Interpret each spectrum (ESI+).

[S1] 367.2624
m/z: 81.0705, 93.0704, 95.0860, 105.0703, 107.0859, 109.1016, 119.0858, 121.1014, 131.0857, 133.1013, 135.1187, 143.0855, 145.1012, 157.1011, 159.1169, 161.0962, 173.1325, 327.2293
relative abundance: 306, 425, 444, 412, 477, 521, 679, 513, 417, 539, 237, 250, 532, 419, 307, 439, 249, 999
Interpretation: Composition C25H35O2+; not identified further. Likely class: Prenol lipids. Elutes at 331 s.
Ranked candidates: 19% CC(C=O)=CC=CC=C(C)C=CC=C(C)C=CC1C(C)=CC(O)CC1(C)C as [M+H]+; 8% CC(C=O)=CC=CC=C(C)C=CC=C(C)C=CC1(O)C(C)(C)CCCC1(C)O as [M+H-H2O]+; 73% not listed

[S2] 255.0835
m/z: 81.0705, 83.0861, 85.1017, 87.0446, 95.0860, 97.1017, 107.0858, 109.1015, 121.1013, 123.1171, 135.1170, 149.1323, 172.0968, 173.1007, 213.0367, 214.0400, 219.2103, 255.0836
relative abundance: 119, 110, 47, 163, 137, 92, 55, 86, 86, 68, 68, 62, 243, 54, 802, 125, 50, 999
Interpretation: Neutral losses: C3H6 to 213.0367. Low-mass fragments fit 97.1017 C7H13+, 95.0860 C7H11+, 87.0446 C4H7O2+, 83.0861 C6H11+, 81.0705 C6H9+. Formula: undetermined. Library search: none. Elutes at 332 s.

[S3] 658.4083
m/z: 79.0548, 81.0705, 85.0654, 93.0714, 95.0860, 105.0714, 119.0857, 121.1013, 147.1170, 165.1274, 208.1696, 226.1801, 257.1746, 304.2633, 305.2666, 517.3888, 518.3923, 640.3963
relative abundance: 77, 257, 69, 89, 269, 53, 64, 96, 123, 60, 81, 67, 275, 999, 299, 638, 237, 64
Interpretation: Neutral losses: C2H8NO4P to 517.3888. Ion C34H61NO9P+, likely [M+H]+ of C34H60NO9P; structure open. Likely class: Glycerophospholipids. Elutes at 327 s.
Ranked candidates for C34H60NO9P [M+H]+: 21% CCC=CCC=CCC=CCCCCCCCC(=O)NCCOP(=O)(O)OCC(COC(=O)CC)OC(=O)CCCCCCC; 18% CCC=CCC=CCC=CCCCCCCCC(=O)NCCOP(=O)(O)OCC(COC(=O)CCCCCCC)OC(=O)CC; 6% CCCCCC=CCC=CCC=CCCCCC(=O)NCCOP(=O)(O)OCC(COC(=O)CC)OC(=O)CCCCCCC; 5% CCCCCC=CCC=CCC=CCCCCC(=O)NCCOP(=O)(O)OCC(COC(=O)CCCCCCC)OC(=O)CC; 50% not listed

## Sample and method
Organism or sample type: Zea mays
Mass spectrometer: Q-Exactive
Health: healthy
Method: Q-Exactive LC-MS/MS
Title: 3D-Maize I
Keywords: Maize, Metabolomics, LC-MS/MS
